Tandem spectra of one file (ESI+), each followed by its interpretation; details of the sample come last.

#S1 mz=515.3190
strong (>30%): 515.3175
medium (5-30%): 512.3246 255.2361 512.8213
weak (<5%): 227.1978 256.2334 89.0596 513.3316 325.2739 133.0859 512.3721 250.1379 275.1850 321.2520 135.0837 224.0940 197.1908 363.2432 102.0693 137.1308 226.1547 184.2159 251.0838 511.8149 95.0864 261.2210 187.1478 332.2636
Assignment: Ion formula probably C25H48NaO9+. Another ion of the same compound would help confirm this. Eluted at 331 s.

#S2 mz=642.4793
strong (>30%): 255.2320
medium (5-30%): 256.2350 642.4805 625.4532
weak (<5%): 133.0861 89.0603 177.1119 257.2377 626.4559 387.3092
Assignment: [M+NH4]+ of C32H64O11; probably CCCCCCCCCCCCCC(=O)OCCOCCOCCOCCOCCOCCOCCOCCOCCO or a near isomer. Eluted at 338 s.
Candidates for C32H64O11 [M+NH4]+, with the chance of each: CCCCCCCCCCCCCC(=O)OCCOCCOCCOCCOCCOCCOCCOCCOCCO, p=0.73; other, p=0.27
Fragment ions: 133.0861 = C6H13O3+; 255.2320 = C16H31O2+; 625.4532 = C32H65O11+; 642.4805 = C32H68NO11+ precursor

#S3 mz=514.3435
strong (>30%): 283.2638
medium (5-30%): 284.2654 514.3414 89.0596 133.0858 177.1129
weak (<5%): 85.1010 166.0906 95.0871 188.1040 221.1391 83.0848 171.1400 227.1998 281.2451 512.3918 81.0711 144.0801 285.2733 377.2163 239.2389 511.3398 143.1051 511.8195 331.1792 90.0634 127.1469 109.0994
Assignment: Low-mass fragments fit 133.0858 C6H13O3+, 89.0596 C4H9O2+. Eluted at 368 s.

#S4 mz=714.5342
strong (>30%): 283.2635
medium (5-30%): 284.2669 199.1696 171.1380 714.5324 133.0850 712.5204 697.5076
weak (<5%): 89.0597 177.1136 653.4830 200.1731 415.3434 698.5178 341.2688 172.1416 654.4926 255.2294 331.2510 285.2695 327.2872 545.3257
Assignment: [M+NH4]+ of C36H72O12; probably CCCCCCCCCCCCCCCC(=O)OCCOCCOCCOCCOCCOCCOCCOCCOCCOCCO or a near isomer. Eluted at 382 s.
Candidates for C36H72O12 [M+NH4]+, with the chance of each: CCCCCCCCCCCCCCCC(=O)OCCOCCOCCOCCOCCOCCOCCOCCOCCOCCO, p=0.71; other, p=0.29
Fragment ions: 89.0597 = C4H9O2+; 171.1380 = C10H19O2+; 199.1696 = C12H23O2+; 283.2635 = C18H35O2+; 714.5324 = C36H76NO12+ precursor

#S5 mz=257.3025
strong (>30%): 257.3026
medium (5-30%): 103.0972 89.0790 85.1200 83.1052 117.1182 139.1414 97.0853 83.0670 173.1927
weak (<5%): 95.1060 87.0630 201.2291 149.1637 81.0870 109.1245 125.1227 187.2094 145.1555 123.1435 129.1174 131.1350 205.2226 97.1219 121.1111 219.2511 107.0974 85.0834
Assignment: Unassigned. Eluted at 403 s.

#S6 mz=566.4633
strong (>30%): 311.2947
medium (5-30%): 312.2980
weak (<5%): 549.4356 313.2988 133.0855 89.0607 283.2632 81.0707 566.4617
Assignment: [M+NH4]+ of C30H60O8; probably CCCCCCCCCCCCCCCCCC(=O)OCCOCCOCCOCCOCCOCCO or a near isomer. Eluted at 430 s.
Candidates for C30H60O8 [M+NH4]+, with the chance of each: CCCCCCCCCCCCCCCCCC(=O)OCCOCCOCCOCCOCCOCCO, p=0.72; other, p=0.28
Fragment ions: 311.2947 = C20H39O2+; 549.4356 = C30H61O8+; 566.4617 = C30H64NO8+ precursor

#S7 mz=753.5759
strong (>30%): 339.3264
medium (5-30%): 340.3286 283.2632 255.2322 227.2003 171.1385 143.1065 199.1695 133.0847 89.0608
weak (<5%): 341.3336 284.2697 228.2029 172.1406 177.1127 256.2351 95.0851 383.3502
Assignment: Low-mass fragments fit 171.1385 C10H19O2+, 143.1065 C8H15O2+. Eluted at 455 s.

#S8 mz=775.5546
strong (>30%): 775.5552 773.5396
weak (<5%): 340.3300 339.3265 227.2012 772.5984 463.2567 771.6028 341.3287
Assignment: Ion C40H80NaO12+, likely [M+Na]+ of C40H80O12; structure open. Eluted at 456 s.

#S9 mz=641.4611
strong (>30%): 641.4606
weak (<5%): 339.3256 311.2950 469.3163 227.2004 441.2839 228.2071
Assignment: Tentatively CCCCCCCCCCCC(=O)OCCOCCOCCOCCOCCOCCOC(=O)CCCCCCCCC or a related isomer (C34H66O9, [M+Na]+). Eluted at 462 s.
Candidates for C34H66O9 [M+Na]+, with the chance of each: CCCCCCCCCCCC(=O)OCCOCCOCCOCCOCCOCCOC(=O)CCCCCCCCC, p=0.61; other, p=0.39
Fragment ions: 227.2004 = C14H27O2+; 311.2950 = C20H39O2+; 339.3256 = C22H43O2+; 441.2839 = C22H42NaO7+; 641.4606 = C34H66NaO9+ precursor

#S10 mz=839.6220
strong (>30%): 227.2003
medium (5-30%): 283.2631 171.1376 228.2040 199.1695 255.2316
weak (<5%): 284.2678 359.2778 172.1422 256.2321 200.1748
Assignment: Ion formula probably C46H88NaO11+. Another ion of the same compound would help confirm this. Eluted at 480 s.
Fragment ions: 171.1376 = C10H19O2+; 199.1695 = C12H23O2+; 227.2003 = C14H27O2+; 255.2316 = C16H31O2+; 283.2631 = C18H35O2+

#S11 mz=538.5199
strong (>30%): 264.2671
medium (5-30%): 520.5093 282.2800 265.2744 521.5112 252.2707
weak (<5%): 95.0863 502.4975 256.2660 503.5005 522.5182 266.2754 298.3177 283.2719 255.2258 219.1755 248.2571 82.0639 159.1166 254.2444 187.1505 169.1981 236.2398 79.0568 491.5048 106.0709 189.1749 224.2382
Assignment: Ion formula C34H68NO3+; adduct and structure open. A better scan would help confirm this. Eluted at 552 s.

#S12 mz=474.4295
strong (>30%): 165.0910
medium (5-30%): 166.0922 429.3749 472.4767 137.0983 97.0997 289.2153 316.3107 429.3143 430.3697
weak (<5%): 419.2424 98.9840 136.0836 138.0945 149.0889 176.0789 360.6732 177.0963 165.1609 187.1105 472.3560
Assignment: Ranked ion formulas (unconfirmed): C31H56NO2+, score 0.08. Eluted at 575 s.

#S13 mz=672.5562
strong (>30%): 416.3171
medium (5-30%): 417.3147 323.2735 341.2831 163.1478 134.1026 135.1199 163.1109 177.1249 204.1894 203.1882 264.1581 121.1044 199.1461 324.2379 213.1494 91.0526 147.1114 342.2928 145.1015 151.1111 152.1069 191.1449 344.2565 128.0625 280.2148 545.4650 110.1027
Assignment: Ion formula probably C42H74NO5+. Eluted at 580 s.
Fragment ions: 145.1015 = C11H13+; 151.1111 = C10H15O+; 152.1069 = C9H14NO+; 163.1109 = C11H15O+; 163.1478 = C12H19+; 213.1494 = C12H21O3+; 323.2735 = C24H35+; 341.2831 = C24H37O+; 416.3171 = C26H42NO3+

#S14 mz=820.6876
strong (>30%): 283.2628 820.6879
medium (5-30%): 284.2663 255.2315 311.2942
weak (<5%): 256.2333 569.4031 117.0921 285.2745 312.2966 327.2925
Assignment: Ion formula probably C46H94NO10+. Eluted at 602 s.
Candidates for C46H90O10 [M+NH4]+, with the chance of each: CCCCCCCCCCCCCCCC(=O)OCCOCCOCCOCCOCCOCCOCCOC(=O)CCCCCCCCCCCCCCC, p=0.33; other, p=0.67
Fragment ions: 255.2315 = C16H31O2+; 283.2628 = C18H35O2+; 311.2942 = C20H39O2+; 820.6879 = C46H94NO10+ precursor

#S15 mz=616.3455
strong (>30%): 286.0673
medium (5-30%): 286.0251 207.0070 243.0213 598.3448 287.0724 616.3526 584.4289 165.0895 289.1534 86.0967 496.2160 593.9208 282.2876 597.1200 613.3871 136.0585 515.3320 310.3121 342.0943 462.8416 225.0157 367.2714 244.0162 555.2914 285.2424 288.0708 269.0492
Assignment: Ion formula probably C27H55NO12P+. A better scan would help confirm this. Eluted at 691 s.

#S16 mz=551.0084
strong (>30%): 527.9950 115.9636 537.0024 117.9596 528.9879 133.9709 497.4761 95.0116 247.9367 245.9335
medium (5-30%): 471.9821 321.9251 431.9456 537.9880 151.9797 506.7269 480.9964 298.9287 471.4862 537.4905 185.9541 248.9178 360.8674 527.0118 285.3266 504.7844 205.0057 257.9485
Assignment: Reads as inorganic or metal-containing ion. Eluted at 769 s.

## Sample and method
Organism or sample type: Homo sapiens
Mass spectrometer: maXis
Extract: 90% ethanol
Material: feces (swab extract)
Study: AMG 500 09202016
